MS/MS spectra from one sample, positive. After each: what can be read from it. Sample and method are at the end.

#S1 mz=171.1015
171.1000	16	precursor
153.0909	15	C9H13O2+ loss of H2O
148.0183	10
147.9645	8
147.9449	9
146.9612	12
143.0855	5
129.9543	7
128.9508	11
125.0962	35	C8H13O+ loss of CH2O2
125.0599	6	C7H9O2+ loss of C2H6O
111.0807	18	C7H11O+ loss of C2H4O2
111.0443	14	C6H7O2+ loss of C3H8O
107.0858	25	C8H11+ loss of CH2O2 + H2O
100.1125	8
97.1016	47	C7H13+ loss of C2H2O3
97.0651	8	C6H9O+ loss of C3H6O2
93.0703	12	C7H9+ loss of C2H6O3
89.0714	100
83.0860	62	C6H11+ loss of C3H4O3
83.0497	7	C5H7O+ loss of C4H8O2
81.0704	13	C6H9+ loss of C3H6O3
79.0548	12	C6H7+ loss of C3H8O3
72.0450	55
69.0705	15	C5H9+ loss of C4H6O3
67.0549	10	C5H7+ loss of C4H8O3
55.0550	51	C4H7+ loss of C5H8O3
55.0186	6	C3H3O+ loss of C6H12O2
Interpretation: C9H15O3+; most likely C9H14O3 as [M+H]+. No structure assigned. Eluted at 4.7 min.

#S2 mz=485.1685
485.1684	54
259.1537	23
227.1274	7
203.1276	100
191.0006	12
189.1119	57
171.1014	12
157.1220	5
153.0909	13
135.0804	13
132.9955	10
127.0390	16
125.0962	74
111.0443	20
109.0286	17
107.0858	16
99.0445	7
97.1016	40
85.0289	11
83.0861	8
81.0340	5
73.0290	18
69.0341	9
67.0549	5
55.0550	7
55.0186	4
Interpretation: By mass alone: 171.1014 C9H15O3+, 135.0804 C9H11O+, 127.0390 C6H7O3+, 125.0962 C8H13O+, 111.0443 C6H7O2+, 109.0286 C6H5O2+, 107.0858 C8H11+, 99.0445 C5H7O2+, 97.1016 C7H13+, 85.0289 C4H5O2+, 83.0861 C6H11+, 73.0290 C3H5O2+. Ranked ion formulas (unconfirmed): C19H33O12S+, score 0.10. Eluted at 4.7 min.

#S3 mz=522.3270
522.3270	54	precursor
408.2224	13	C18H34NO9+ loss of C7H14O
360.2740	19	C19H38NO5+ loss of C6H10O5
246.1697	57	C12H24NO4+
229.1432	9	C12H21O4+
228.1592	10	C12H22NO3+
154.1225	21	C9H16NO+
114.1279	100	C7H16N+
Interpretation: Ion formula probably C25H48NO10+. Eluted at 4.7 min.

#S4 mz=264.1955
264.1955	100	precursor
246.1850	11	C16H24NO+ loss of H2O
246.1485	6
246.1117	2
246.0840	1
232.1693	5	C15H22NO+ loss of CH4O
232.0966	1
229.1433	3
218.1903	1	C15H24N+ loss of CH2O2
218.1539	1	C14H20NO+ loss of C2H6O
218.1171	1
178.1591	2	C12H20N+ loss of C4H6O2
109.1014	1	C8H13+ loss of C8H13NO2
Interpretation: C16H26NO2+; most likely C16H25NO2 as [M+H]+. No structure assigned. Eluted at 4.7 min.
Structure candidates for C16H25NO2 [M+H]+, most likely first: CC1CC2CC3OC24C(O)CCN2CCCC3C24C1, p=0.04; CC1CCC2(O)N3CCCC4C(=O)CC1C42CCC3, p=0.04; Fawcettimine, CC1CC2CC(=O)C3CCCN4CCCC23C4(O)C1, p=0.04; Lycodoline, CC1CC2CC(=O)C3CCCN4CCCC2(O)C34C1, p=0.03; not listed, p=0.85

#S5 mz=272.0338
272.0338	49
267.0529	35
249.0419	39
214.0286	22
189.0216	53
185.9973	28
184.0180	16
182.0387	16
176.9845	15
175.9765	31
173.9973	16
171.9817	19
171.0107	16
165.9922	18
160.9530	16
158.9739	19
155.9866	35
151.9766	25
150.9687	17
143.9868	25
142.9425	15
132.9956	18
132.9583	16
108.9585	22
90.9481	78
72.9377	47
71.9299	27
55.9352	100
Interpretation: Likely inorganic or metal-containing ion. Eluted at 4.7 min.

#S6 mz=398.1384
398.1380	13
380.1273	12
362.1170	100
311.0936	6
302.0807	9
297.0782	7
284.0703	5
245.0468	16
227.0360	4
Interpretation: Ranked ion formulas (unconfirmed): C17H24N3O6S+, score 0.10. Eluted at 4.8 min.

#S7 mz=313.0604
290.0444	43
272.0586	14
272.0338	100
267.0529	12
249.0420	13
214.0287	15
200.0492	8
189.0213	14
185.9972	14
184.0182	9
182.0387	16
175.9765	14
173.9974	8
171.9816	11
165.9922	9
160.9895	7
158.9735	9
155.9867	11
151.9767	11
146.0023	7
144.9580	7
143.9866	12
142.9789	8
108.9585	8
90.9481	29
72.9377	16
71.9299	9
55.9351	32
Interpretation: Likely iron adduct ion: FeC12H19NO5+. Eluted at 4.8 min.

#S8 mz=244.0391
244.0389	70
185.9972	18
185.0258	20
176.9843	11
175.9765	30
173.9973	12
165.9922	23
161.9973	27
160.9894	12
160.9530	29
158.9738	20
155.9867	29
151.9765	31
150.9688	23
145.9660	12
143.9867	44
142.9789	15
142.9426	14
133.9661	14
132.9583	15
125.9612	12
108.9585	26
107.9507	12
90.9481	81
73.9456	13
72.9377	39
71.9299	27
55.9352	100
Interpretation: Likely inorganic or metal-containing ion. Eluted at 4.8 min.

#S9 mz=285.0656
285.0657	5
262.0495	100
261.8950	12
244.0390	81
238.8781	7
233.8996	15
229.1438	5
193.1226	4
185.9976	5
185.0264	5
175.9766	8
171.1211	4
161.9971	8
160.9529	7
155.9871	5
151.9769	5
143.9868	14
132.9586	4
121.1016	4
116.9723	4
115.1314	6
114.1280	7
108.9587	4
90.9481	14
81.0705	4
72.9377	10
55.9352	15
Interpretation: Likely iron adduct ion: FeC11H19NO4+. Eluted at 4.8 min.

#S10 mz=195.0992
195.0997	100	precursor
177.1272	5
177.0909	16
163.0753	5
159.1169	4
153.0909	11	C9H13O2+ loss of H3NaO
149.1324	6
149.0960	15
138.0662	6
137.0963	3	C9H13O+ loss of H3NaO2
136.0472	14
135.1168	9
135.0804	16	C9H11O+ loss of H5NaO2
135.0441	8
131.0856	4
121.1014	7	C9H13+ loss of H3NaO3
121.0649	4	C8H9O+ loss of CH7NaO2
119.0856	3	C9H11+ loss of H5NaO3
109.1015	3	C8H13+ loss of CH3NaO3
109.0650	4	C7H9O+ loss of C2H7NaO2
107.0858	12	C8H11+ loss of CH5NaO3
95.0858	5	C7H11+ loss of C2H5NaO3
93.0704	7	C7H9+ loss of C2H7NaO3
89.0602	5	C4H9O2+ loss of C5H7NaO
81.0705	6	C6H9+ loss of C3H7NaO3
79.0547	4	C6H7+ loss of C3H9NaO3
67.0549	5	C5H7+ loss of C4H9NaO3
58.0659	5
Interpretation: Ion formula probably C9H16NaO3+. The call may need more than this one scan. Eluted at 4.8 min.

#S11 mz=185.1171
185.1170	19	precursor
179.9553	11
167.1065	19	C10H15O2+ loss of H2O
161.9694	40
161.9448	10
153.0909	15	C9H13O2+ loss of CH4O
149.0960	9	C10H13O+ loss of 2 H2O
139.9878	13
139.1116	19	C9H15O+ loss of CH2O2
133.9747	13
132.9668	34
125.0962	60	C8H13O+ loss of C2H4O2
125.0598	47	C7H9O2+ loss of C3H8O
121.1013	30	C9H13+ loss of CH2O2 + H2O
117.9799	100
116.9721	41
115.9643	21
114.9565	34
107.0858	44	C8H11+ loss of C2H6O3
97.1016	90	C7H13+ loss of C3H4O3
97.0652	8	C6H9O+ loss of C4H8O2
93.0703	16	C7H9+ loss of C3H8O3
83.0860	40	C6H11+ loss of C4H6O3
81.0704	18	C6H9+ loss of C4H8O3
79.0548	19	C6H7+ loss of C4H10O3
69.0705	15	C5H9+ loss of C5H8O3
67.0549	14	C5H7+ loss of C5H10O3
55.0550	52	C4H7+ loss of C6H10O3
Interpretation: Composition C10H17O3+; not identified further. Eluted at 4.9 min.
Structure candidates for C10H18O4 [M+H-H2O]+, most likely first: COC(=O)CCCCCCCC(=O)O, p=0.11; Sebacic acid, O=C(O)CCCCCCCCC(=O)O, p=0.04; not listed, p=0.85

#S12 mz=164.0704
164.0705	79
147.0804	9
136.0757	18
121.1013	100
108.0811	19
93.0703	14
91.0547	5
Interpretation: Composition C9H10NO2+; not identified further. Eluted at 4.9 min.

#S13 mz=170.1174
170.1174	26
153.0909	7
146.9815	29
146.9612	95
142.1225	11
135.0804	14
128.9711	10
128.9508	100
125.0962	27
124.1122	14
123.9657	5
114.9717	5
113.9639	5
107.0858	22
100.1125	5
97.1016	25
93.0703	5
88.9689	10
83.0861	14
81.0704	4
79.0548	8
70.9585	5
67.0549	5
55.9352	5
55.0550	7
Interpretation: Composition C9H16NO2+; not identified further. May be an in-source fragment. Some main peaks are unassigned, so the spectrum may be mixed. Eluted at 4.9 min.

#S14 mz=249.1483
249.1478	70	precursor
231.1378	15	C15H19O2+ loss of H2O
213.1271	22	C15H17O+ loss of 2 H2O
204.1017	26
203.1428	7	C14H19O+ loss of CH2O2
195.1167	6	C15H15+ loss of 3 H2O
193.0858	100	C11H13O3+ loss of C4H8
190.0861	7
189.1271	7	C13H17O+ loss of C2H4O2
185.1323	7	C14H17+ loss of CH2O2 + H2O
175.0752	15	C11H11O2+ loss of C4H10O
171.1167	6	C13H15+ loss of C2H6O3
163.1117	7	C11H15O+ loss of C4H6O2
161.0959	6	C11H13O+ loss of C4H8O2
151.0753	8	C9H11O2+ loss of C6H10O
147.0803	16	C10H11O+ loss of C5H10O2
145.1011	8	C11H13+ loss of C4H8O3
139.0390	6	C7H7O3+ loss of C8H14
137.0961	8	C9H13O+ loss of C6H8O2
133.1012	6	C10H13+ loss of C5H8O3
131.0855	6	C10H11+ loss of C5H10O3
123.0807	7	C8H11O+ loss of C7H10O2
121.1013	7	C9H13+ loss of C6H8O3
119.0857	17	C9H11+ loss of C6H10O3
109.1015	7	C8H13+ loss of C7H8O3
107.0858	8	C8H11+ loss of C7H10O3
95.0495	9	C6H7O+ loss of C9H14O2
69.0341	36	C4H5O+ loss of C11H16O2
Interpretation: C15H21O3+; most likely C15H20O3 as [M+H]+. No structure assigned. Eluted at 4.9 min.

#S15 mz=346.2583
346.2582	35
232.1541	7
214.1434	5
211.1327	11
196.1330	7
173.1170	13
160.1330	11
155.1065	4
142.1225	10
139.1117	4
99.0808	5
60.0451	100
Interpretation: By mass alone: 173.1170 C9H17O3+, 160.1330 C8H18NO2+, 142.1225 C8H16NO+, 99.0808 C6H11O+. Eluted at 5.0 min.

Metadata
Source given for the study: environmental samples
MS platform: QExactive+
This injection: material: seawater DOM extract (SPE PPL) mixed with algal extract; treatment: algal extract only
Title: DOM LCMS Interlab Ring Trial - Lab 9
Tags: Interlab DOM LCMS ring trial
Accession: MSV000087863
